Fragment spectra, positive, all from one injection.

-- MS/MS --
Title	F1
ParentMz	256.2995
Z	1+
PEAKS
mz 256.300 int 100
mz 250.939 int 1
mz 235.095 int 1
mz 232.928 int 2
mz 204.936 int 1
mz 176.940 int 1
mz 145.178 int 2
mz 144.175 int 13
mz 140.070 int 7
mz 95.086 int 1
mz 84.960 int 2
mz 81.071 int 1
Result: Tentative composition C17H38N+. A better scan would help confirm this. Retention time: 3.8 min.

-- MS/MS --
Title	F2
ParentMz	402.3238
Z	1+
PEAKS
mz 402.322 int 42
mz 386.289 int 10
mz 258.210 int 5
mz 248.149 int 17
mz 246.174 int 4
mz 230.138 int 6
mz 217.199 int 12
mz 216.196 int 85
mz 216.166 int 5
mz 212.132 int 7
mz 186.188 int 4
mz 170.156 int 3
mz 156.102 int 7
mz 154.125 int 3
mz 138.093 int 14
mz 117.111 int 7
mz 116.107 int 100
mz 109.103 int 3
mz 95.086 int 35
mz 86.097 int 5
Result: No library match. Tentative formulas, best first: C22H44NO5+ 0.38. Small ions: 95.086 C7H11+, 86.097 C5H12N+. Retention time: 3.6 min.

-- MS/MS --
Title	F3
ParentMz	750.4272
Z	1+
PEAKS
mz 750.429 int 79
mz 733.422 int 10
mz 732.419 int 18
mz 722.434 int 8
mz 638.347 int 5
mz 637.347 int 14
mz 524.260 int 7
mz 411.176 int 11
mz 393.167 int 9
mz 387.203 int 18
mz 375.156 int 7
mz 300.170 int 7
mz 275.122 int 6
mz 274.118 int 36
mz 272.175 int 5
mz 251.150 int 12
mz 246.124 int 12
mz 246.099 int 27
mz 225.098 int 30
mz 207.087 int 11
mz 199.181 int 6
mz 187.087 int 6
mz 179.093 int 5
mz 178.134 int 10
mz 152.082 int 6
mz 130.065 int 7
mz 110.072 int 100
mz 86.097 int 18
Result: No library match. Tentative formulas, best first: C37H60N5O11+ 0.08. Neutral losses: H2O to 732.419. Small ions: 152.082 C7H10N3O+, 130.065 C9H8N+, 86.097 C5H12N+. Retention time: 3.8 min.

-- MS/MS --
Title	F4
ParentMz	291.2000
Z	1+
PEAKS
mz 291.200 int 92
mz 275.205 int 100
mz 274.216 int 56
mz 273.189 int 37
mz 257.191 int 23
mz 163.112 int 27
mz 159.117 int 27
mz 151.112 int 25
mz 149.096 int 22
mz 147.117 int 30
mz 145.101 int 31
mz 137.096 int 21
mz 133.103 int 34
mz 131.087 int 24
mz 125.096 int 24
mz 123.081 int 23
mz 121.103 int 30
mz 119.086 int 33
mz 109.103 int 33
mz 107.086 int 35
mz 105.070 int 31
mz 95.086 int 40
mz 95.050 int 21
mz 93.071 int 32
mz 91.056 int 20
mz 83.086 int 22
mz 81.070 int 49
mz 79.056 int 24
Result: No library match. No confident formula. Neutral losses: H2O to 273.189. Small ions: 83.086 C6H11+, 81.070 C6H9+. Retention time: 3.6 min.

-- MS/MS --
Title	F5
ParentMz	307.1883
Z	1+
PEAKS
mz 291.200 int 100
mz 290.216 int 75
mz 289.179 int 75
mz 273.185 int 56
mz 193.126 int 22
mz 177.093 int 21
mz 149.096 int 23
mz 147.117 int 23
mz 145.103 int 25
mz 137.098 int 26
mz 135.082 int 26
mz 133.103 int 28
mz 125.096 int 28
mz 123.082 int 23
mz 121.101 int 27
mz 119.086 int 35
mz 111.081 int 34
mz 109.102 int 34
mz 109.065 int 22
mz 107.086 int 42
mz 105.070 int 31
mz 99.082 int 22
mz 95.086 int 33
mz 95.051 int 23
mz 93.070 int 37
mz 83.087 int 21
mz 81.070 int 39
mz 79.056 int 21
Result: Tentative composition C18H27O4+. A better scan would help confirm this. Retention time: 3.6 min.

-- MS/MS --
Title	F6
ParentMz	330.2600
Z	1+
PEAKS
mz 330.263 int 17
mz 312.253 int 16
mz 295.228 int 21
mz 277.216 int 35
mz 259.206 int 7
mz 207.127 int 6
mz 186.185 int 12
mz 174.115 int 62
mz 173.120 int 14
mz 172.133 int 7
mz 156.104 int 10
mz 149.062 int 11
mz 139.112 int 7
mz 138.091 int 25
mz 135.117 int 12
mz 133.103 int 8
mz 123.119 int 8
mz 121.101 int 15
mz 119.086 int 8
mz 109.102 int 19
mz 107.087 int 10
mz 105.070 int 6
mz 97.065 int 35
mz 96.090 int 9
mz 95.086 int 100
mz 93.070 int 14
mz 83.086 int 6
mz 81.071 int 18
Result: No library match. No confident formula. Small ions: 119.086 C9H11+, 109.102 C8H13+, 105.070 C8H9+, 95.086 C7H11+, 93.070 C7H9+, 83.086 C6H11+, 81.071 C6H9+. Retention time: 3.8 min.

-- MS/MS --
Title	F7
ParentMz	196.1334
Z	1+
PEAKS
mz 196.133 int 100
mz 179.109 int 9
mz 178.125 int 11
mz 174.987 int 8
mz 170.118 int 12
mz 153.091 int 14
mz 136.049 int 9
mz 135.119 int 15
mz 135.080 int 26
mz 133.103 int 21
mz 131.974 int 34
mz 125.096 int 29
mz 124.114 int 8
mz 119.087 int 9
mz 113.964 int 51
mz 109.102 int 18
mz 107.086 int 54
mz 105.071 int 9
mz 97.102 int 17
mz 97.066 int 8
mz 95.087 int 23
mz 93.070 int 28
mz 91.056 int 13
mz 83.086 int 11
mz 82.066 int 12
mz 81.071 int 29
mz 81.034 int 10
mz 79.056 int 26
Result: The ion is C11H18NO2+. Retention time: 3.7 min.

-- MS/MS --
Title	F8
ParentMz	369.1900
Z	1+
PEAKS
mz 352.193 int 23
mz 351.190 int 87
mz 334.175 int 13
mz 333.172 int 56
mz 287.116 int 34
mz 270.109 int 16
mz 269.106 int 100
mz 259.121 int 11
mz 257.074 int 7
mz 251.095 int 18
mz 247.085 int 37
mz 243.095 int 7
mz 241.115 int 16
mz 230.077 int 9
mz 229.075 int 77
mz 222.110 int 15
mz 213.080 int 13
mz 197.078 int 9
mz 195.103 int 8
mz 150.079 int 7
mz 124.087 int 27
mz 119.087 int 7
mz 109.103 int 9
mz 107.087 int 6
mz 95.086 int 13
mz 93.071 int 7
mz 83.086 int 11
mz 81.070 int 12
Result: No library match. No confident formula. Small ions: 95.086 C7H11+, 83.086 C6H11+, 81.070 C6H9+. Retention time: 3.8 min.

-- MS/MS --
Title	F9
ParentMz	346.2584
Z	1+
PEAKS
mz 346.258 int 11 assignment precursor
mz 295.226 int 21
mz 277.216 int 39
mz 213.148 int 14 assignment C12H21O3+
mz 196.133 int 20
mz 195.138 int 30
mz 190.107 int 8 assignment C8H16NO4+
mz 189.112 int 21 assignment C9H17O4+
mz 173.117 int 100 assignment C9H17O3+
mz 156.138 int 13 assignment C9H18NO+
mz 155.106 int 35 assignment C9H15O2+
mz 155.094 int 8
mz 149.132 int 16 assignment C11H17+
mz 135.117 int 10
mz 133.101 int 9
mz 125.096 int 22 assignment C8H13O+
mz 119.086 int 8 assignment C9H11+
mz 113.096 int 47 assignment C7H13O+
mz 111.081 int 8 assignment C7H11O+
mz 109.101 int 37 assignment C8H13+
mz 107.086 int 12 assignment C8H11+
mz 99.081 int 8 assignment C6H11O+
mz 97.102 int 16 assignment C7H13+
mz 95.086 int 13 assignment C7H11+
mz 93.070 int 14 assignment C7H9+
mz 85.102 int 24 assignment C6H13+
mz 83.086 int 12 assignment C6H11+
mz 81.070 int 19 assignment C6H9+
Result: Ion C18H36NO5+, likely [M+NH4]+ of C18H32O5; structure open. Retention time: 3.8 min.

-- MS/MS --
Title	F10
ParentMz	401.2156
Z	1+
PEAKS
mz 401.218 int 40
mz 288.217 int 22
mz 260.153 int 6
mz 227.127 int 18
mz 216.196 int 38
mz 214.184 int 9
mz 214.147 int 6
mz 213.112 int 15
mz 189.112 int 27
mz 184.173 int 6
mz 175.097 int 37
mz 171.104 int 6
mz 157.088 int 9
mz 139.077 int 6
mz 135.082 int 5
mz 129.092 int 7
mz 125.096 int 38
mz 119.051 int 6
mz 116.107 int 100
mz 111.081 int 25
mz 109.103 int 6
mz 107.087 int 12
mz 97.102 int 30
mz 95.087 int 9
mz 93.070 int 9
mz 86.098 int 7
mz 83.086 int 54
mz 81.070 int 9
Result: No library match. No confident formula. Small ions: 97.102 C7H13+, 93.070 C7H9+, 83.086 C6H11+, 81.070 C6H9+. Retention time: 3.7 min.

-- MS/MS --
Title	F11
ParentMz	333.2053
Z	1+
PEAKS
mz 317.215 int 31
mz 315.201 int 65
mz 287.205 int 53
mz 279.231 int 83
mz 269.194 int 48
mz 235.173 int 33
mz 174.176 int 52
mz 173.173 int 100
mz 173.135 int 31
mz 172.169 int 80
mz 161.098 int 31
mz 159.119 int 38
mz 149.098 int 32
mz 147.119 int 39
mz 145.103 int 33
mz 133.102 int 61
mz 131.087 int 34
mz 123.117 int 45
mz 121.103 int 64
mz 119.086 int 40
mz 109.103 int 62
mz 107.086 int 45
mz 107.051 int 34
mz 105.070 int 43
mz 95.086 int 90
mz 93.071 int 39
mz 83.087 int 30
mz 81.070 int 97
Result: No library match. No confident formula. Small ions: 123.117 C9H15+, 119.086 C9H11+, 107.086 C8H11+, 105.070 C8H9+, 95.086 C7H11+, 81.070 C6H9+. Retention time: 3.7 min.

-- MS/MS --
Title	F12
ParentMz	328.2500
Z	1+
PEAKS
mz 328.249 int 91 assignment precursor
mz 312.254 int 21
mz 310.238 int 35 assignment C18H32NO3+ (H2O lost)
mz 293.210 int 47 assignment C18H29O3+ (H2O + NH3 lost)
mz 275.205 int 36
mz 202.144 int 56 assignment C10H20NO3+
mz 186.185 int 34 assignment C11H24NO+
mz 186.112 int 25 assignment C9H16NO3+
mz 184.136 int 18
mz 182.157 int 22
mz 174.115 int 46
mz 173.120 int 18 assignment C12H15N+•
mz 172.170 int 32 assignment C10H22NO+
mz 156.138 int 18 assignment C9H18NO+
mz 139.114 int 18
mz 138.091 int 22 assignment C8H12NO+
mz 133.101 int 17
mz 125.098 int 17
mz 121.101 int 31
mz 119.087 int 18
mz 111.081 int 21 assignment C7H11O+
mz 109.103 int 31
mz 107.087 int 23
mz 95.086 int 100 assignment C7H11+
mz 93.071 int 23
mz 83.087 int 29
mz 81.070 int 42 assignment C6H9+
mz 79.056 int 16
Result: Tentative composition C18H34NO4+. Retention time: 3.8 min.

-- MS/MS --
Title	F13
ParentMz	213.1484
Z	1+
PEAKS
mz 197.136 int 9
mz 196.133 int 100
mz 195.138 int 9 assignment C12H19O2+ (H2O lost)
mz 189.112 int 9
mz 178.121 int 6
mz 177.127 int 7 assignment C12H17O+ (2 H2O lost)
mz 170.117 int 6
mz 159.117 int 15 assignment C12H15+ (3 H2O lost)
mz 153.091 int 9 assignment C9H13O2+ (C3H8O lost)
mz 149.132 int 31 assignment C11H17+ (CH2O2 + H2O lost)
mz 135.117 int 16
mz 135.080 int 10 assignment C9H11O+ (C3H10O2 lost)
mz 133.101 int 19
mz 131.085 int 9 assignment C10H11+ (C2H10O3 lost)
mz 125.096 int 16 assignment C8H13O+ (C4H8O2 lost)
mz 121.101 int 13
mz 117.070 int 8 assignment C9H9+ (C3H12O3 lost)
mz 111.081 int 8 assignment C7H11O+
mz 109.101 int 8 assignment C8H13+
mz 107.086 int 37 assignment C8H11+
mz 97.102 int 10 assignment C7H13+
mz 97.065 int 9 assignment C6H9O+
mz 95.086 int 22 assignment C7H11+
mz 93.070 int 41 assignment C7H9+
mz 91.055 int 12 assignment C7H7+
mz 83.086 int 17 assignment C6H11+
mz 81.070 int 58 assignment C6H9+
mz 79.055 int 22 assignment C6H7+
Result: The ion is C12H21O3+. Retention time: 3.8 min.
Structure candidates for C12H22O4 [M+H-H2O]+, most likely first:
- 0.13 Dodecanedioic acid, O=C(O)CCCCCCCCCCC(=O)O
- 0.87 other

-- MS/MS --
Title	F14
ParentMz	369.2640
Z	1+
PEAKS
mz 369.268 int 44 assignment precursor
mz 352.218 int 20
mz 351.252 int 43 assignment C21H35O4+ (H2O lost)
mz 278.219 int 28
mz 277.216 int 100 assignment C18H29O2+ (C3H8O3 lost)
mz 165.130 int 26
mz 151.112 int 43 assignment C10H15O+
mz 151.088 int 21
mz 147.119 int 26
mz 135.119 int 18
mz 133.103 int 33
mz 125.098 int 18
mz 124.087 int 72
mz 123.119 int 21
mz 121.101 int 33
mz 119.086 int 25 assignment C9H11+
mz 111.082 int 18
mz 109.102 int 41 assignment C8H13+
mz 107.086 int 30 assignment C8H11+
mz 105.070 int 33 assignment C8H9+
mz 101.060 int 26 assignment C5H9O2+
mz 99.081 int 32 assignment C6H11O+
mz 95.086 int 44 assignment C7H11+
mz 95.051 int 18
mz 93.071 int 36
mz 83.086 int 34 assignment C6H11+
mz 81.070 int 57 assignment C6H9+
mz 79.055 int 22 assignment C6H7+
Result: Tentative composition C21H37O5+. Retention time: 3.6 min.

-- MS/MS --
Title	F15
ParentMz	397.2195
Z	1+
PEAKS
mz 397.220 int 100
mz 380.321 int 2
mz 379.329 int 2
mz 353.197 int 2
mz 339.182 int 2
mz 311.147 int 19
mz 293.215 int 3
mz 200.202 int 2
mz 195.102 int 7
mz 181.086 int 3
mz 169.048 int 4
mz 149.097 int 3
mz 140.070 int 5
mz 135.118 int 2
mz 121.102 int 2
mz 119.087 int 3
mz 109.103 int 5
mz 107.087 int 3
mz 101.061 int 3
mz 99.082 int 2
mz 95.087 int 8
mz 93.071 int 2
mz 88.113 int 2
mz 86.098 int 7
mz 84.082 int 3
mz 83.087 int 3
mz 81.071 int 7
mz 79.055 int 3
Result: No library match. No confident formula. Small ions: 149.097 C10H13O+, 119.087 C9H11+, 101.061 C5H9O2+, 99.082 C6H11O+, 93.071 C7H9+, 88.113 C5H14N+, 86.098 C5H12N+, 84.082 C5H10N+, 83.087 C6H11+, 79.055 C6H7+. Retention time: 3.8 min.

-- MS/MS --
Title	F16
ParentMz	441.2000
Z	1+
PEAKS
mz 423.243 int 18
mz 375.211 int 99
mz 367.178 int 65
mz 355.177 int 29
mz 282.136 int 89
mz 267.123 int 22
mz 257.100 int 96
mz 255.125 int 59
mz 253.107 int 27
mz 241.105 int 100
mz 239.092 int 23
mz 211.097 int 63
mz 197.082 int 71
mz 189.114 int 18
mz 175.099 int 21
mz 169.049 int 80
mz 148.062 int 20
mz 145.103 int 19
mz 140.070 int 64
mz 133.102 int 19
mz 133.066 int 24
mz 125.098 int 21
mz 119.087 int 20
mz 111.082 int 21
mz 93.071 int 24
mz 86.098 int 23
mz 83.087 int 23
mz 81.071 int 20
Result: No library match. No confident formula. Small ions: 145.103 C11H13+, 119.087 C9H11+, 111.082 C7H11O+, 93.071 C7H9+, 86.098 C5H12N+, 83.087 C6H11+, 81.071 C6H9+. Retention time: 3.7 min.

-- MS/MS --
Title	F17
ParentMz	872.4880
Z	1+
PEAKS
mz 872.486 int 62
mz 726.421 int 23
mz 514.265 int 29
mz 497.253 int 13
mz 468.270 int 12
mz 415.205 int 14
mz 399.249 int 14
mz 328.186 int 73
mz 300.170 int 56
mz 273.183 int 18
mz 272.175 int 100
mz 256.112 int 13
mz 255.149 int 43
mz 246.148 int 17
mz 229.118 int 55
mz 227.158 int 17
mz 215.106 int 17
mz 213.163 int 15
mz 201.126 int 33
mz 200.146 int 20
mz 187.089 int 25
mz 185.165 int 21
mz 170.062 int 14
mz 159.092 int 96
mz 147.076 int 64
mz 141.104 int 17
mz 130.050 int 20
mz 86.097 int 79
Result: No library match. No confident formula. Small ions: 159.092 C10H11N2+, 147.076 C5H11N2O3+, 130.050 C5H8NO3+, 86.097 C5H12N+. Retention time: 3.7 min.

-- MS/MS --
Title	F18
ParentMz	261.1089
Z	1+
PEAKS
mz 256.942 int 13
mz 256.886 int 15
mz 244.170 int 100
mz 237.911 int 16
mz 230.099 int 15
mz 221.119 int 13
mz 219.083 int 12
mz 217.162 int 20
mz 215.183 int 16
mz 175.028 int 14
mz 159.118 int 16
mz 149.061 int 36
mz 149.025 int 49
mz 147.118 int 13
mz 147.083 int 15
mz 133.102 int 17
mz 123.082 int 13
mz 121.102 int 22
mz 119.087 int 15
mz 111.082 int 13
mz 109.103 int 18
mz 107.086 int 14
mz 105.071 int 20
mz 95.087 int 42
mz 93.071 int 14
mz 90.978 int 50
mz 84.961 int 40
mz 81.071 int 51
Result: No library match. No confident formula. Small ions: 159.118 C12H15+, 147.118 C11H15+, 119.087 C9H11+, 111.082 C7H11O+, 107.086 C8H11+. Retention time: 3.7 min.

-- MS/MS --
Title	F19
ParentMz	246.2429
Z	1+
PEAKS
mz 246.242 int 100 assignment precursor
mz 229.235 int 1
mz 228.232 int 5 assignment C14H30NO+ (H2O lost)
mz 148.087 int 1
mz 125.090 int 1
mz 124.087 int 18
mz 106.087 int 5
mz 102.092 int 2
mz 88.076 int 6
Result: The ion is C14H32NO2+. Retention time: 3.6 min.

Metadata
Source given for the study: Homo sapiens
Instrument: Q Exactive
Preparation in this study: Soil swab extracts analysed by LC-MS/MS on a Q Exactive; injection blanks and an extraction blank included.
Time: 14 days since placement
Setting: pine forest
Material: soil beneath corpse left hip
Health: post rupture
Treatment: corpse decomposition
Data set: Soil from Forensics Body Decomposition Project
Keywords: Corpse, Swab, Decomposition
